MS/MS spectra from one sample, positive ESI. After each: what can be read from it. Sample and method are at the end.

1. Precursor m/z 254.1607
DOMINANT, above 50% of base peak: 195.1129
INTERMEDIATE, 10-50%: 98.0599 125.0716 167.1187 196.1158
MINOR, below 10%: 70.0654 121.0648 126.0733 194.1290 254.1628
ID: Tentatively Verpacamide A, NC(N)=NCCCC1NC(=O)C2CCCN2C1=O or a related isomer (C11H19N5O2, [M+H]+). Likely class: Carboxylic acids and derivatives. Estimated probability 0.58. Retention time: 24 s.
Structure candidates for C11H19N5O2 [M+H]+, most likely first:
- Verpacamide A, NC(N)=NCCCC1NC(=O)C2CCCN2C1=O: 0.58
- none of these: 0.42
Assigned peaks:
- 70.0654 C4H8N+ (C7H12N4O2 lost)
- 98.0599 C5H8NO+ (C6H12N4O lost)
- 121.0648 C8H9O+ (C3H11N5O lost)
- 125.0716 C6H9N2O+ (C5H11N3O lost)
- 167.1187 C9H15N2O+ (C2H5N3O lost)
- 194.1290 C10H16N3O+ (CH4N2O lost)
- 195.1129 C10H15N2O2+ (CH5N3 lost)
- 254.1628 precursor

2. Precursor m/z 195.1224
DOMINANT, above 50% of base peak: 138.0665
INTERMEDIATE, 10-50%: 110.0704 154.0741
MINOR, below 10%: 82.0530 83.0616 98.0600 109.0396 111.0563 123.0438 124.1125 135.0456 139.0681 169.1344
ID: Low-mass fragments fit 83.0616 C4H7N2+. Retention time: 36 s.

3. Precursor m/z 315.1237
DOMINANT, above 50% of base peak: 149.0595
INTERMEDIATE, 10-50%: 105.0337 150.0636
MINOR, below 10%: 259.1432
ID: Likely Diethylene glycol dibenzoate, O=C(OCCOCCOC(=O)c1ccccc1)c1ccccc1 (C18H18O5, [M+H]+). Estimated probability 0.83. Retention time: 151 s.
Structure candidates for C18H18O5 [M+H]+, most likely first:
- Diethylene glycol dibenzoate, O=C(OCCOCCOC(=O)c1ccccc1)c1ccccc1: 0.83
- none of these: 0.17
Assigned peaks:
- 105.0337 C7H5O+ benzoyl
- 149.0595 C9H9O2+ (piece *CCOC(=O)c1ccccc1)

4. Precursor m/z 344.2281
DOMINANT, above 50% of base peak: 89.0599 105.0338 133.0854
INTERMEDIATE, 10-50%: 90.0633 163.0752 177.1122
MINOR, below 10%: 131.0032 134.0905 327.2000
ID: Likely heptaethylene glycol, OCCOCCOCCOCCOCCOCCOCCO (C14H30O8, [M+NH4]+). Likely class: Organooxygen compounds. Estimated probability 0.87. Retention time: 153 s.
Structure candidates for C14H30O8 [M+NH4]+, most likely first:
- heptaethylene glycol, OCCOCCOCCOCCOCCOCCOCCO: 0.87
- none of these: 0.13
Assigned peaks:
- 89.0599 C4H9O2+ (piece *CCOCCO)
- 105.0338 C7H5O+
- 133.0854 C6H13O3+ (piece *CCOCCOCCO)
- 163.0752 C10H11O2+ (C4H23NO6 lost)
- 177.1122 C8H17O4+ (piece *CCOCCOCCOCCO)
- 327.2000 C14H31O8+ (NH3 lost)

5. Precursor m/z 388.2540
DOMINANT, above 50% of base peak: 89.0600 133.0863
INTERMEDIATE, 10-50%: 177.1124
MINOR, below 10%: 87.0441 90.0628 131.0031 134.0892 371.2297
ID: Likely Octaethylene glycol, OCCOCCOCCOCCOCCOCCOCCOCCO (C16H34O9, [M+NH4]+). Likely class: Organooxygen compounds. Estimated probability 0.87. Retention time: 168 s.
Structure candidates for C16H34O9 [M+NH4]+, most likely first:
- Octaethylene glycol, OCCOCCOCCOCCOCCOCCOCCOCCO: 0.87
- none of these: 0.13
Assigned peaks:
- 87.0441 C4H7O2+
- 89.0600 C4H9O2+ (piece *CCOCCO)
- 133.0863 C6H13O3+ (piece *CCOCCOCCO)
- 177.1124 C8H17O4+ (piece *CCOCCOCCOCCO)
- 371.2297 C16H35O9+ (NH3 lost)

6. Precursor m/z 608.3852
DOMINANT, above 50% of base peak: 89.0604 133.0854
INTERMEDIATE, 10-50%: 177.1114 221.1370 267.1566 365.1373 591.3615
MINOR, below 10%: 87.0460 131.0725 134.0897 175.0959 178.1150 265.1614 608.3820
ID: Likely HO-PEG13-OH, OCCOCCOCCOCCOCCOCCOCCOCCOCCOCCOCCOCCOCCO (C26H54O14, [M+NH4]+). Likely class: Organooxygen compounds. This scan alone may not settle the call. Estimated probability 0.80. Retention time: 202 s.
Structure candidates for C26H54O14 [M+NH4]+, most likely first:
- HO-PEG13-OH, OCCOCCOCCOCCOCCOCCOCCOCCOCCOCCOCCOCCOCCO: 0.80
- none of these: 0.20
Assigned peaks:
- 89.0604 C4H9O2+ (piece *CCOCCO)
- 133.0854 C6H13O3+ (piece *CCOCCOCCO)
- 175.0959 C8H15O4+
- 265.1614 C19H21O+
- 591.3615 C26H55O14+ (NH3 lost)
- 608.3820 precursor

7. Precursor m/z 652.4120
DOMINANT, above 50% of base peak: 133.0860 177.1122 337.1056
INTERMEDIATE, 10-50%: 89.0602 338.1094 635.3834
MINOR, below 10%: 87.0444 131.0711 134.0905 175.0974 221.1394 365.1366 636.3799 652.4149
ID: The ion is C28H62NO15+. Likely class: Organooxygen compounds. Estimated probability 0.98. Retention time: 206 s.
Assigned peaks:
- 87.0444 C4H7O2+
- 89.0602 C4H9O2+
- 131.0711 C6H11O3+
- 133.0860 C6H13O3+
- 175.0974 C8H15O4+
- 177.1122 C8H17O4+
- 221.1394 C10H21O5+
- 635.3834 C28H59O15+ (NH3 lost)
- 636.3799 C27H58NO15+ (CH4 lost)
- 652.4149 precursor

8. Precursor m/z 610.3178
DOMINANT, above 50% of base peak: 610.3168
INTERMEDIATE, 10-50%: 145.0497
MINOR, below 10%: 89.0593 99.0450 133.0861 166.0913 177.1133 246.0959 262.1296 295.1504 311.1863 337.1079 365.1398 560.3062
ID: Low-mass fragments fit 99.0450 C5H7O2+, 89.0593 C4H9O2+. Often a marker: 89.0593 (polyethylene glycol unit); isomers are possible. Retention time: 251 s.

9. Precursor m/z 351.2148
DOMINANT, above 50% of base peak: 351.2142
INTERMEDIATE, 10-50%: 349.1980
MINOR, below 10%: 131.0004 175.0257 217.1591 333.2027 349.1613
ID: C18H32NaO5+; most likely C18H32O5 as [M+Na]+. No structure assigned. Retention time: 253 s.

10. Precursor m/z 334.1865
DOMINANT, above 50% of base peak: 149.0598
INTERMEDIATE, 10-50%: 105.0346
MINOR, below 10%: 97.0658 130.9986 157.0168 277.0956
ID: Ion formula probably C15H28NO7+. This ion alone may not settle the call. Estimated probability 0.89. Retention time: 258 s.
Assigned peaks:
- 97.0658 C6H9O+
- 105.0346 C7H5O+
- 130.9986 C4H3O5+
- 149.0598 C9H9O2+ (C6H19NO5 lost)

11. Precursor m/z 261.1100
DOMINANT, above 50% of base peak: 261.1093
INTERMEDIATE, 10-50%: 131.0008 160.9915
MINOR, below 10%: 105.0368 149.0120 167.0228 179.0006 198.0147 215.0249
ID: The ion is C13H18NaO4+. This ion alone may not settle the call. Retention time: 270 s.

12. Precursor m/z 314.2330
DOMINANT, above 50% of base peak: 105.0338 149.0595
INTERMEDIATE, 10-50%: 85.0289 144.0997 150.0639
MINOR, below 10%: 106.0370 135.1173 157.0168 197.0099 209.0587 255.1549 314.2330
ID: The ion is C17H32NO4+. Likely class: Fatty Acyls. This scan alone may not settle the call. Estimated probability 0.92. Retention time: 272 s.
Assigned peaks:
- 85.0289 C4H5O2+
- 105.0338 C7H5O+
- 135.1173 C10H15+ (C7H17NO4 lost)
- 149.0595 C9H9O2+ (C8H23NO2 lost)
- 314.2330 precursor

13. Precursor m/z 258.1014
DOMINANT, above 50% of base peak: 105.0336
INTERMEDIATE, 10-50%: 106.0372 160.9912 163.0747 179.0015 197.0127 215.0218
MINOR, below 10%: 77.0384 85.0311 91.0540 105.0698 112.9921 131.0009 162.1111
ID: Low-mass fragments fit 105.0698 C8H9+, 77.0384 C6H5+. Retention time: 275 s.

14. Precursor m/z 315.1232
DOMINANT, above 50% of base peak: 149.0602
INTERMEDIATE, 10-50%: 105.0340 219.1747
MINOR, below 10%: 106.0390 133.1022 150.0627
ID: Likely Diethylene glycol dibenzoate, O=C(OCCOCCOC(=O)c1ccccc1)c1ccccc1 (C18H18O5, [M+H]+). Estimated probability 0.82. Retention time: 313 s.
Structure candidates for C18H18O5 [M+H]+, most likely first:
- Diethylene glycol dibenzoate, O=C(OCCOCCOC(=O)c1ccccc1)c1ccccc1: 0.82
- none of these: 0.18
Assigned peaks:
- 105.0340 C7H5O+ benzoyl
- 133.1022 C10H13+ (C8H6O5 lost)
- 149.0602 C9H9O2+ (piece *CCOC(=O)c1ccccc1)

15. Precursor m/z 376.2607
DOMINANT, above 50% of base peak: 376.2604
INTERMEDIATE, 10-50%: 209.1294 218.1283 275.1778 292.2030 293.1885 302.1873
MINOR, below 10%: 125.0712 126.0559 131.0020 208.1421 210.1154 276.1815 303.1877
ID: Likely CC(C)(C)C(=O)Nc1cc(NC(=O)C(C)(C)C)cc(NC(=O)C(C)(C)C)c1 (C21H33N3O3, [M+H]+). Likely class: Benzene and substituted derivatives. Estimated probability 0.70. Retention time: 332 s.
Structure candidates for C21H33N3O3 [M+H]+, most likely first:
- CC(C)(C)C(=O)Nc1cc(NC(=O)C(C)(C)C)cc(NC(=O)C(C)(C)C)c1: 0.70
- none of these: 0.30
Assigned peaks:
- 125.0712 C6H9N2O+
- 126.0559 C6H8NO2+
- 209.1294 C11H17N2O2+ (C10H17NO lost)
- 218.1283 C12H16N3O+ (C9H18O2 lost)
- 275.1778 C16H23N2O2+ (piece *c1cc(NC(=O)C(C)(C)C)cc(NC(=O)C(C)(C)C)c1)
- 292.2030 C16H26N3O2+ (piece *Nc1cc(NC(=O)C(C)(C)C)cc(NC(=O)C(C)(C)C)c1)
- 293.1885 C16H25N2O3+ (C5H9N lost)
- 302.1873 C17H24N3O2+ (C4H10O lost)
- 376.2604 precursor

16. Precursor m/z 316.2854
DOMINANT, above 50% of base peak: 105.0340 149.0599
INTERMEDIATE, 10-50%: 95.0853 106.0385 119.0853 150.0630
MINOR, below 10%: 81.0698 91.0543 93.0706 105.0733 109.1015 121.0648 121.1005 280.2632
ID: Ion formula probably C18H38NO3+. Retention time: 333 s.

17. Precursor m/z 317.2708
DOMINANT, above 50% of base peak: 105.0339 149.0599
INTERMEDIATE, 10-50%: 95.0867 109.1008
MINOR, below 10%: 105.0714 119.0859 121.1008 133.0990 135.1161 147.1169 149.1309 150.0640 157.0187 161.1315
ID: C18H37O4+; most likely C18H36O4 as [M+H]+. No structure assigned. Retention time: 335 s.

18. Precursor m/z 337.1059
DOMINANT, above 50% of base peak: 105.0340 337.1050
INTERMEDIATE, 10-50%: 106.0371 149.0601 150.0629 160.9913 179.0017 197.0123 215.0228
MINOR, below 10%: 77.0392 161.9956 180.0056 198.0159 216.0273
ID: Likely Diethylene glycol dibenzoate, O=C(OCCOCCOC(=O)c1ccccc1)c1ccccc1 (C18H18O5, [M+Na]+). Retention time: 356 s.

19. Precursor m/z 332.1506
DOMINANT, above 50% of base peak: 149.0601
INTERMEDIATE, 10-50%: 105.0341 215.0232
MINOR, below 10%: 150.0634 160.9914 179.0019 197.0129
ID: [M+NH4]+ of C18H18O5; probably Diethylene glycol dibenzoate, O=C(OCCOCCOC(=O)c1ccccc1)c1ccccc1 or a near isomer. Likely class: Benzene and substituted derivatives. Estimated probability 0.86. Retention time: 357 s.
Structure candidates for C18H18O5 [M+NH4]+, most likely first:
- Diethylene glycol dibenzoate, O=C(OCCOCCOC(=O)c1ccccc1)c1ccccc1: 0.47
- none of these: 0.53
Assigned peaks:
- 105.0341 C7H5O+
- 149.0601 C9H9O2+ (C9H13NO3 lost)

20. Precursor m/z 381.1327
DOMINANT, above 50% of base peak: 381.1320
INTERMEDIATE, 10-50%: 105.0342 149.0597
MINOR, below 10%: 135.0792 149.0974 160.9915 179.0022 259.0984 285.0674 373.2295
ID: Likely Triethylene glycol dibenzoate, O=C(OCCOCCOCCOC(=O)c1ccccc1)c1ccccc1 (C20H22O6, [M+Na]+). Likely class: Benzene and substituted derivatives. This scan alone may not settle the call. Estimated probability 0.84. Retention time: 361 s.
Structure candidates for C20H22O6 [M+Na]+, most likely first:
- Triethylene glycol dibenzoate, O=C(OCCOCCOCCOC(=O)c1ccccc1)c1ccccc1: 0.84
- none of these: 0.16
Assigned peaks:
- 105.0342 C7H5O+ benzoyl
- 135.0792 C7H12NaO+
- 149.0597 C9H9O2+ (piece *CCOC(=O)c1ccccc1)
- 149.0974 C10H13O+
- 259.0984 C15H15O4+ (C5H7NaO2 lost)
- 381.1320 precursor

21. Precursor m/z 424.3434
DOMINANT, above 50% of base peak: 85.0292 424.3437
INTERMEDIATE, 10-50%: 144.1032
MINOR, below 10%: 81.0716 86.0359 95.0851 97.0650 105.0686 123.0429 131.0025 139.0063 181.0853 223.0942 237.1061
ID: Ion formula probably C25H46NO4+. This scan alone may not settle the call. Estimated probability 0.84. Retention time: 385 s.
Assigned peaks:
- 85.0292 C4H5O2+
- 95.0851 C7H11+
- 97.0650 C6H9O+
- 144.1032 C7H14NO2+
- 181.0853 C10H13O3+
- 424.3437 precursor

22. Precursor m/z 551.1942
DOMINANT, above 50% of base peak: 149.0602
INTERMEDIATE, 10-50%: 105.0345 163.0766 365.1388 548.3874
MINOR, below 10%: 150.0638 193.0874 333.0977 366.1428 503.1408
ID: C30H31O10+; most likely C30H30O10 as [M+H]+. No structure assigned. Estimated probability 0.82. Retention time: 397 s.
Structure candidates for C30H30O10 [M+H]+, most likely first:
- O=C(OCCOCCOC(=O)c1ccccc1C(=O)OCCOCCOC(=O)c1ccccc1)c1ccccc1 (in silico): 0.19
- none of these: 0.81
Assigned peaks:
- 105.0345 C7H5O+
- 149.0602 C9H9O2+
- 163.0766 C10H11O2+
- 193.0874 C11H13O3+
- 333.0977 C17H17O7+
- 365.1388 C22H21O5+ (C8H10O5 lost)

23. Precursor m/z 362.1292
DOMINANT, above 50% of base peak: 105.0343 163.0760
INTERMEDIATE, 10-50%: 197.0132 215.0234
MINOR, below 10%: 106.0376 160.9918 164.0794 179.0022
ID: No confident match or formula. Retention time: 399 s.

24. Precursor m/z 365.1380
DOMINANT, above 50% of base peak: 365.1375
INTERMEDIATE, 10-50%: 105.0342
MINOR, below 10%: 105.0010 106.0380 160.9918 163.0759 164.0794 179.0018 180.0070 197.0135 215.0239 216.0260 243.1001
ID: Tentatively Di(propylene glycol) dibenzoate, CC(COCC(C)OC(=O)c1ccccc1)OC(=O)c1ccccc1 (C20H22O5, [M+Na]+). Likely class: Benzene and substituted derivatives. Estimated probability 0.55. Retention time: 401 s.
Structure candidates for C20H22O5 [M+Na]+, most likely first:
- Di(propylene glycol) dibenzoate, CC(COCC(C)OC(=O)c1ccccc1)OC(=O)c1ccccc1: 0.55
- 2-(2-benzoyloxypropoxy)propyl benzoate, CC(COC(=O)c1ccccc1)OCC(C)OC(=O)c1ccccc1: 0.16
- 2-(1-benzoyloxypropan-2-yloxy)propyl benzoate, CC(COC(=O)c1ccccc1)OC(C)COC(=O)c1ccccc1: 0.07
- none of these: 0.22
Assigned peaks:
- 105.0342 C7H5O+
- 163.0759 C10H11O2+
- 243.1001 C13H16NaO3+ (C7H6O2 lost)
- 365.1375 precursor

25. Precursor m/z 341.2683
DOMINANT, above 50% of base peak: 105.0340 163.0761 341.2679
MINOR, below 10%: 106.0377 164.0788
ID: Tentative formulas, best first: C20H37O4+, score 0.21; C18H38NaO4+, score 0.08. Retention time: 412 s.

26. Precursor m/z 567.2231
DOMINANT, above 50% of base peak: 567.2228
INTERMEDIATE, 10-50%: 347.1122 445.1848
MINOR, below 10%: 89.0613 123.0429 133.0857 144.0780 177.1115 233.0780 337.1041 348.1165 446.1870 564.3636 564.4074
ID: C29H36NaO10+; most likely C29H36O10 as [M+Na]+. No structure assigned. Estimated probability 0.79. Retention time: 417 s.
Assigned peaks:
- 133.0857 C6H13O3+
- 177.1115 C8H17O4+
- 233.0780 C11H14NaO4+
- 337.1041 C18H18NaO5+
- 567.2228 precursor

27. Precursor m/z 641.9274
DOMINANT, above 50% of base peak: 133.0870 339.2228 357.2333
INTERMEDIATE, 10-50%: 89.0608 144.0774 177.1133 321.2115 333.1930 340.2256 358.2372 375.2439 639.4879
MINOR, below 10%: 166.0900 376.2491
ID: Low-mass fragments fit 133.0870 C6H13O3+, 89.0608 C4H9O2+. Often a marker: 133.0870 (polyethylene glycol unit), 89.0608 (polyethylene glycol unit); isomers are possible. Retention time: 423 s.

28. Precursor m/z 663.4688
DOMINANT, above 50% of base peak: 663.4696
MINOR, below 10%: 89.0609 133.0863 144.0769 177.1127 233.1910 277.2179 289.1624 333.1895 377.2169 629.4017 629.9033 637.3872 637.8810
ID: C33H68NaO11+; most likely C33H68O11 as [M+Na]+. No structure assigned. Estimated probability 0.73. Retention time: 440 s.
Structure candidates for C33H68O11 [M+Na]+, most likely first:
- C13-Alcohol-10-ethoxylate, CCCCCCCCCCCCCOCCOCCOCCOCCOCCOCCOCCOCCOCCOCCO: 0.39
- none of these: 0.61
Assigned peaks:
- 89.0609 C4H9O2+
- 133.0863 C6H13O3+
- 177.1127 C8H17O4+
- 233.1910 C16H25O+
- 277.2179 C18H29O2+
- 289.1624 C12H26NaO6+
- 377.2169 C16H34NaO8+
- 663.4696 precursor

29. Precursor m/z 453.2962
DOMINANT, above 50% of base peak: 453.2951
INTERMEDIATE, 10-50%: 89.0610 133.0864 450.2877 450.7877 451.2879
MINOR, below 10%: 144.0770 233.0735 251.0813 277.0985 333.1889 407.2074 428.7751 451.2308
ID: Low-mass fragments fit 89.0610 C4H9O2+. Often a marker: 89.0610 (polyethylene glycol unit); isomers are possible. Retention time: 448 s.

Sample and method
Organism: Homo sapiens
Mass spectrometer: maXis
Material: infant stool
Clinical group: preterm infant
Method: C18 RP-UHPLC, positive mode, Bruker maXis
Project: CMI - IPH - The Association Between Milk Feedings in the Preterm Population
